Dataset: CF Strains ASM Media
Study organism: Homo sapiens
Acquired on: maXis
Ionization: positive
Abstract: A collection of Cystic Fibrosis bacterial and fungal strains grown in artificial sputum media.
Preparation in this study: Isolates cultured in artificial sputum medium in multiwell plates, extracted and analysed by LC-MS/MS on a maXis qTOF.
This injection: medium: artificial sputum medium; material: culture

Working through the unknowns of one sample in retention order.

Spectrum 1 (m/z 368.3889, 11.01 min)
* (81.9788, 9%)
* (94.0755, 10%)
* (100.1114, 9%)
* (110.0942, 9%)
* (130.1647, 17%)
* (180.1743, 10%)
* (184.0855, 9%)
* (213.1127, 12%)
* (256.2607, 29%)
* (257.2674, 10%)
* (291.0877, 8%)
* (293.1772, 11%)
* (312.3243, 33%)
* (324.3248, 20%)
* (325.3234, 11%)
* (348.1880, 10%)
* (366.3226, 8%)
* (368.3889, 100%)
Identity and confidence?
Ion formula probably C24H50NO+.

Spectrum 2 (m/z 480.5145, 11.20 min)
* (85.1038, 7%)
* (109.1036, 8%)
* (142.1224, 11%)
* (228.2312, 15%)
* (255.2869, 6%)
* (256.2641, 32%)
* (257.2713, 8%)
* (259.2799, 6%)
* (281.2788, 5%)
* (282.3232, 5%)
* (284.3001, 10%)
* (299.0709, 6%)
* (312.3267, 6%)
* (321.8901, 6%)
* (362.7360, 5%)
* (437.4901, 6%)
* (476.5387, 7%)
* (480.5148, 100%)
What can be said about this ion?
Ion formula probably C32H66NO+.

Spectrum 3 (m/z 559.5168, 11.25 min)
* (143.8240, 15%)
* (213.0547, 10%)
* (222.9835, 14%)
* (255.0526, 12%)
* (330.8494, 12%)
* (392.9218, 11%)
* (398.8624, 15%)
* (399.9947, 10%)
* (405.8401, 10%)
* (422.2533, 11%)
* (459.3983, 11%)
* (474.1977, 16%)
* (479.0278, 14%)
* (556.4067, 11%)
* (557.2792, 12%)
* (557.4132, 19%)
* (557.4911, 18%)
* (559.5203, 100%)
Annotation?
Ion formula probably C34H68N2NaO2+. This ion alone may not settle the call.

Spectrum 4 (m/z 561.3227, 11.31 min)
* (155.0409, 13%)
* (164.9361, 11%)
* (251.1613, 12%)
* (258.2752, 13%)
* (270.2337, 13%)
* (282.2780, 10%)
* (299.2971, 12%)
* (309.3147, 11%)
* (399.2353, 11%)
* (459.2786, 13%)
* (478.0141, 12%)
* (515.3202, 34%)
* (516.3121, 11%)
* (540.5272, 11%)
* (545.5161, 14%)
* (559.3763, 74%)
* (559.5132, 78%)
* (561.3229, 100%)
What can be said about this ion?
Ion formula probably C26H50NaO11+. The call may need more than this one scan.

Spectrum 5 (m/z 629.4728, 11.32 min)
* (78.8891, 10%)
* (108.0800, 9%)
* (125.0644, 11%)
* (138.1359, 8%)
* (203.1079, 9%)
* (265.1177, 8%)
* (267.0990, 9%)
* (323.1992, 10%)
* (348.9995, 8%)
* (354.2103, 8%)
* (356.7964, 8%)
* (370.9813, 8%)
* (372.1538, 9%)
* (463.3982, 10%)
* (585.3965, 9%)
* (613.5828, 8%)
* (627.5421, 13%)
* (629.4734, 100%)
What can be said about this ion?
Ion formula probably C37H66NaO6+. A better scan would help confirm this.

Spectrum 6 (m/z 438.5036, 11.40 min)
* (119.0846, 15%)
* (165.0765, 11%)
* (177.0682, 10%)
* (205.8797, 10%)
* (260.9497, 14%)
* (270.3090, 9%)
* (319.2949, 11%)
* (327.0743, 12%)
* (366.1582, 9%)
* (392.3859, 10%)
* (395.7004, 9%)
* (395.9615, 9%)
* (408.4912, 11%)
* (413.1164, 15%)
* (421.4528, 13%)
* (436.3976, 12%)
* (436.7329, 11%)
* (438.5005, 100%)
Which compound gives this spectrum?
Ion formula probably C30H64N+.

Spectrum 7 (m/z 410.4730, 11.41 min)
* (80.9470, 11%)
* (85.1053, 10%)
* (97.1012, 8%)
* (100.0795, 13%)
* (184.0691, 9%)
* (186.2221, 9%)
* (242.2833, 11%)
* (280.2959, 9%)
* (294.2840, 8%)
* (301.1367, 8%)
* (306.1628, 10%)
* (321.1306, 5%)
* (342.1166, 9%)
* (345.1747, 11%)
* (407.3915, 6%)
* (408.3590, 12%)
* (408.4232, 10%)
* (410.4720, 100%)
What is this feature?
Ion formula probably C28H60N+. A better scan would help confirm this.

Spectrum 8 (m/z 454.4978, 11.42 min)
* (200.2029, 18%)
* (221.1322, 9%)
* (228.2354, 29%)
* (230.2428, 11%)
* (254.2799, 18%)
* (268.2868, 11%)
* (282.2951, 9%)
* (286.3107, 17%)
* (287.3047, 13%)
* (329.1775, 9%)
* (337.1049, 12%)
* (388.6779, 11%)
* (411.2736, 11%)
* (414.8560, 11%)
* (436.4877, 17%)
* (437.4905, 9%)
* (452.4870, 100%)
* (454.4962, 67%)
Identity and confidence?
Ion formula probably C30H64NO+.
